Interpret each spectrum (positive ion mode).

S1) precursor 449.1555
[304.095,9]
[303.086,42] C16H15O6+
[285.080,2]
[181.052,4]
[165.057,3]
[152.044,3]
[151.039,24] C8H7O3+
[148.080,5]
[147.076,100] C5H11N2O3+
[147.046,4]
[139.041,5]
[131.055,4]
[130.050,64] C5H8NO3+
[123.044,7] C7H7O2+
[101.072,3]
[84.045,16] C4H6NO+
Assignment: C21H25N2O9+; most likely C21H24N2O9 as [M+H]+. No structure assigned. Retention 84 s.
Ranked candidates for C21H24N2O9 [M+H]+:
  0.15 NC(=O)CCC(NCc1c(O)cc(O)c2c1OC(c1ccc(O)c(O)c1)C(O)C2)C(=O)O (in silico)
  0.85 something else

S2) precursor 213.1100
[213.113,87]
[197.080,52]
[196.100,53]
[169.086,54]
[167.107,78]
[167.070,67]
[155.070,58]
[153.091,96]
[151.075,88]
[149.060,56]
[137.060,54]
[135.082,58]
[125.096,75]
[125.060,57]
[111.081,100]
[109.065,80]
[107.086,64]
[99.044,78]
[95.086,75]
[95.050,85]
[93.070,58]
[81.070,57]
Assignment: No confident match or formula. Retention 78 s.

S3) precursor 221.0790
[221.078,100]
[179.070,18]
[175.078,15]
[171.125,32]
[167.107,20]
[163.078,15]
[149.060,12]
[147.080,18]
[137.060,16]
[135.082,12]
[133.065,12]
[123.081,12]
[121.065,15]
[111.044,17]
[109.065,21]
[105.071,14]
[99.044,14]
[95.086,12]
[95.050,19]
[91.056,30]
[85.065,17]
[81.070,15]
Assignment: Best ion formula, uncertain: C10H14NaO4+. Retention 86 s.

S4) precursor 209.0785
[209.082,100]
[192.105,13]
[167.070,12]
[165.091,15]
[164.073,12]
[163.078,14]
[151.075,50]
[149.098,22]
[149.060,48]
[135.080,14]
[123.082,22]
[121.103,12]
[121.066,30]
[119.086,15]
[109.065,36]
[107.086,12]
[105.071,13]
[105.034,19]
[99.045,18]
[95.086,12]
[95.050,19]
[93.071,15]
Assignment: Low-mass fragments fit 109.065 C7H9O+, 107.086 C8H11+, 99.045 C5H7O2+, 95.086 C7H11+, 95.050 C6H7O+. Retention 78 s.

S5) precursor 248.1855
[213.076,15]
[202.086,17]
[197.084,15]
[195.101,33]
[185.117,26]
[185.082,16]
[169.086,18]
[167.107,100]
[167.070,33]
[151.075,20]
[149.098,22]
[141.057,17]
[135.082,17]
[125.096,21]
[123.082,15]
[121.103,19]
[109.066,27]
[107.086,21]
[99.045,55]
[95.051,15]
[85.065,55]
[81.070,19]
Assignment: C12H26NO4+; most likely C12H22O4 as [M+NH4]+. No structure assigned. Retention 85 s.

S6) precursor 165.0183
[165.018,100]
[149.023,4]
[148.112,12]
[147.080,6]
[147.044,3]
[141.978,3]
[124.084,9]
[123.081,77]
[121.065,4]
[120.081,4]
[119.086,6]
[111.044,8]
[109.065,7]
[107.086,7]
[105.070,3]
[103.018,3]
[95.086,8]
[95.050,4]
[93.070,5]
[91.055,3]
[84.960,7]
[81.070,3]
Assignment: No confident match or formula. Retention 79 s.

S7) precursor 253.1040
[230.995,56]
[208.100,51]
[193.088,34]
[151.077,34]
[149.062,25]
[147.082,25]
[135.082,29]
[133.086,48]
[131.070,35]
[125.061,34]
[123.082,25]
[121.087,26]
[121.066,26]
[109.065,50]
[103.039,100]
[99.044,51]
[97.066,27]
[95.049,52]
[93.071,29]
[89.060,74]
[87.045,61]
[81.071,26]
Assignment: Low-mass fragments fit 133.086 C6H13O3+, 109.065 C7H9O+, 103.039 C4H7O3+, 99.044 C5H7O2+, 95.049 C6H7O+, 89.060 C4H9O2+, 87.045 C4H7O2+. Often a marker: 133.086 (polyethylene glycol unit), 89.060 (polyethylene glycol unit); isomers are possible. Retention 77 s.

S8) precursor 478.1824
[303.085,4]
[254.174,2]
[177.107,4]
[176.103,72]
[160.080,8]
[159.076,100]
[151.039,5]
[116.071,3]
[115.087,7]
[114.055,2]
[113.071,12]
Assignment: Low-mass fragments fit 159.076 C6H11N2O3+, 115.087 C5H11N2O+, 113.071 C5H9N2O+. Retention 85 s.

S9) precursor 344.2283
[311.080,8]
[263.153,18]
[181.051,10]
[175.097,41] C8H15O4+
[167.034,23]
[163.078,9]
[149.023,81]
[145.049,29] C6H9O4+
[137.061,12]
[131.072,8]
[127.039,25] C6H7O3+
[123.117,20] C9H15+
[109.030,9]
[102.092,82]
[99.046,11]
[97.030,23]
[95.050,7] C6H7O+
[89.061,9]
[87.045,100] C4H7O2+
[86.098,10]
[85.029,27] C4H5O2+
[84.082,8]
Assignment: The ion is C14H34NO8+. A better scan would help confirm this. Retention 79 s.

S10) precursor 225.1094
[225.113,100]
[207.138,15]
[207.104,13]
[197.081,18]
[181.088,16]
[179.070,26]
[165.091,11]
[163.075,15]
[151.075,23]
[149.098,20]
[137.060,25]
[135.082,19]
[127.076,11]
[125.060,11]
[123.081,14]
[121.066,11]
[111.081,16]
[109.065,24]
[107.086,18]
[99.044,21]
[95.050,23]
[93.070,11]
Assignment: Low-mass fragments fit 127.076 C7H11O2+, 111.081 C7H11O+, 99.044 C5H7O2+. Retention 77 s.

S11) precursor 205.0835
[205.083,100] precursor
[188.070,21]
[178.050,11]
[161.096,4]
[161.060,4]
[151.075,5] C9H11O2+ (loss of CH3NaO)
[151.039,5]
[149.096,22]
[148.045,7]
[147.080,5] C10H11O+ (loss of H3NaO2)
[147.042,84] C7H8NaO2+ (loss of C3H6O)
[146.060,15]
[135.080,4] C9H11O+ (loss of CH3NaO2)
[123.081,8]
[119.086,4] C9H11+ (loss of CH3NaO3)
[109.065,5] C7H9O+ (loss of C3H5NaO2)
[107.086,5] C8H11+ (loss of C2H3NaO3)
[105.070,4] C8H9+
[99.044,4] C5H7O2+
[95.049,4] C6H7O+
[93.070,4] C7H9+
[83.050,3] C5H7O+
Assignment: Best ion formula, uncertain: C10H14NaO3+. Retention 82 s.

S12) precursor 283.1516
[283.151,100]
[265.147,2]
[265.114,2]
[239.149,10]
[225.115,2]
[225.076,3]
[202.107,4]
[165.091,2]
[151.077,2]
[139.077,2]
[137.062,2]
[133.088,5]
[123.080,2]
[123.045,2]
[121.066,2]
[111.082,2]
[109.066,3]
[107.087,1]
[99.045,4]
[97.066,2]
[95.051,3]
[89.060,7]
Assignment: Best ion formula, uncertain: C13H24NaO5+. A better scan would help confirm this. Retention 85 s.

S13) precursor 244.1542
[184.136,35]
[181.088,33]
[167.109,34]
[165.093,25]
[163.075,32] C10H11O2+ (loss of C2H11NO2)
[153.093,38]
[151.075,78] C9H11O2+ (loss of C3H11NO2)
[149.098,43]
[139.075,25] C8H11O2+
[129.056,30]
[125.060,49] C7H9O2+
[123.081,40]
[111.081,33] C7H11O+
[111.044,32] C6H7O2+
[109.066,61]
[107.086,26] C8H11+
[99.045,46] C5H7O2+
[97.065,28] C6H9O+
[97.029,56] C5H5O2+
[95.050,100] C6H7O+
[93.070,29] C7H9+
[81.071,26]
Assignment: C12H22NO4+; most likely C12H18O4 as [M+NH4]+. No structure assigned. Retention 87 s.

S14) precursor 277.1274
[277.127,100] precursor
[260.122,11]
[259.115,73]
[254.958,21]
[225.076,22] C11H13O5+ (loss of CH8O2)
[216.122,26]
[203.091,20] C9H15O5+ (loss of C3H6O2)
[185.081,13] C9H13O4+ (loss of C3H8O3)
[149.023,17] C8H5O3+
[147.065,17] C6H11O4+
[139.075,12] C8H11O2+
[137.060,10] C8H9O2+
[129.055,64] C6H9O3+
[123.080,20]
[111.044,99] C6H7O2+
[107.086,12] C8H11+
[101.060,36] C5H9O2+
[101.036,13]
[95.086,13] C7H11+
[87.045,11] C4H7O2+
[85.040,27]
[83.050,31] C5H7O+
Assignment: Best ion formula, uncertain: C12H21O7+. Retention 79 s.

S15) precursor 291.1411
[291.141,54] precursor
[260.118,13]
[259.115,100] C10H20NaO6+ (loss of CH4O)
[247.108,14]
[232.154,3]
[182.081,15]
[165.054,9]
[157.024,4]
[151.075,2]
[149.023,2]
[147.044,2]
[139.039,5] C7H7O3+
[136.076,16]
[123.044,3]
[86.097,6]
[84.045,7]
Assignment: Best ion formula, uncertain: C11H24NaO7+. Another ion of the same compound would help confirm this. Retention 81 s.

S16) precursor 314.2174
[263.149,4]
[237.133,13] C10H21O6+ (loss of C3H11NO)
[220.130,4]
[219.126,25]
[219.103,3]
[203.116,3]
[175.096,13]
[152.043,7]
[151.039,8]
[150.065,3]
[149.060,38] C9H9O2+
[133.086,4] C6H13O3+
[131.072,18]
[123.082,3]
[105.034,8] C7H5O+
[101.060,5] C5H9O2+
[99.045,4]
[95.050,4]
[89.061,8]
[88.049,3]
[87.045,100] C4H7O2+
[86.097,4]
Assignment: Best ion formula, uncertain: C13H32NO7+. This spectrum alone may not be enough to confirm it. Retention 81 s.
Ranked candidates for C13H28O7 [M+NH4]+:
  0.18 hexaethylene glycol monomethyl ether, COCCOCCOCCOCCOCCOCCO
  0.04 OCCCOCCOCCOCCOCCOCCO
  0.78 something else

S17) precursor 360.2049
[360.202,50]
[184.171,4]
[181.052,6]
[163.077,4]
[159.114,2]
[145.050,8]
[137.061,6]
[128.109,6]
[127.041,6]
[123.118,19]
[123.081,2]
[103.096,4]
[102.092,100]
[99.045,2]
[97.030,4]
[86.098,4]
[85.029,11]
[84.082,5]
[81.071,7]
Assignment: Low-mass fragments fit 102.092 C5H12NO+, 85.029 C4H5O2+, 81.071 C6H9+. Retention 80 s.

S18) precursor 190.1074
[174.084,10]
[173.081,100] C8H13O4+ (loss of NH3)
[167.977,14]
[163.058,10]
[162.055,96]
[156.074,4]
[155.070,39] C8H11O3+ (loss of H2O + NH3)
[149.096,8]
[146.060,10]
[145.101,5]
[139.982,7]
[138.063,8]
[137.060,84] C8H9O2+ (loss of 2 H2O + NH3)
[131.086,5]
[127.075,20] C7H11O2+ (loss of CH5NO2)
[121.966,8]
[118.065,8]
[116.966,5]
[111.044,12] C6H7O2+ (loss of C2H9NO2)
[109.065,19] C7H9O+ (loss of CH7NO3)
[91.055,4]
[81.070,16] C6H9+
Assignment: C8H16NO4+; most likely C8H12O4 as [M+NH4]+. No structure assigned. Retention 89 s.

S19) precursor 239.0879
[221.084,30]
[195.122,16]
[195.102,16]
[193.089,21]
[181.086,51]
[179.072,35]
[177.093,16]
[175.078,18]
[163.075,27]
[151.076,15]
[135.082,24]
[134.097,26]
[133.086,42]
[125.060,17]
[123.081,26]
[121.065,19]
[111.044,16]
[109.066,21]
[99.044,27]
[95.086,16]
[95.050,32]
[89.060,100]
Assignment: Low-mass fragments fit 125.060 C7H9O2+, 111.044 C6H7O2+, 99.044 C5H7O2+, 95.086 C7H11+, 95.050 C6H7O+, 89.060 C4H9O2+. Often a marker: 89.060 (polyethylene glycol unit); isomers are possible. Retention 82 s.

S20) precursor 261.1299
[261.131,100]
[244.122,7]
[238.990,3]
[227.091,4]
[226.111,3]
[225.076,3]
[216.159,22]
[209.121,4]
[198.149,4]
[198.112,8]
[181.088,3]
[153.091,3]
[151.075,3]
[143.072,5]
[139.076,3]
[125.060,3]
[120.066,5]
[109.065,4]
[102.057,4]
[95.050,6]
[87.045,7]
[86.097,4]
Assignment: Low-mass fragments fit 109.065 C7H9O+, 95.050 C6H7O+. Retention 81 s.

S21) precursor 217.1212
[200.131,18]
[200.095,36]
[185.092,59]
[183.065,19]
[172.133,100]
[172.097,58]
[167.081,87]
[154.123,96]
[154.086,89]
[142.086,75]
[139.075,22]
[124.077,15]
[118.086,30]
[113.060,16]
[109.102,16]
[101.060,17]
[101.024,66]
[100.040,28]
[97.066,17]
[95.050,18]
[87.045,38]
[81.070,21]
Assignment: Losses from the precursor: NH3 to 200.095, C6H6 to 139.075. Low-mass fragments fit 113.060 C6H9O2+, 109.102 C8H13+, 101.060 C5H9O2+, 95.050 C6H7O+, 87.045 C4H7O2+, 81.070 C6H9+. Retention 80 s.

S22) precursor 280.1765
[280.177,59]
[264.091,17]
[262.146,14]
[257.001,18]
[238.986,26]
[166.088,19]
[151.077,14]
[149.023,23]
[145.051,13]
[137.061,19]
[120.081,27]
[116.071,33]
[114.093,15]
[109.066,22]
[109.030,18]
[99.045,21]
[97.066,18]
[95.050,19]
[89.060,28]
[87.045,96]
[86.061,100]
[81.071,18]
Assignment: Low-mass fragments fit 116.071 C5H10NO2+, 89.060 C4H9O2+, 87.045 C4H7O2+, 86.061 C4H8NO+. Often a marker: 89.060 (polyethylene glycol unit); isomers are possible. Retention 78 s.

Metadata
Source given for the study: environmental samples
Instrument: Q-Exactive
Preparation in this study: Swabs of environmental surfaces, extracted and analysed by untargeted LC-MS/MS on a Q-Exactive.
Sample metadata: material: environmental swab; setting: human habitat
Study: MS Human Habitat Group 2
Accession: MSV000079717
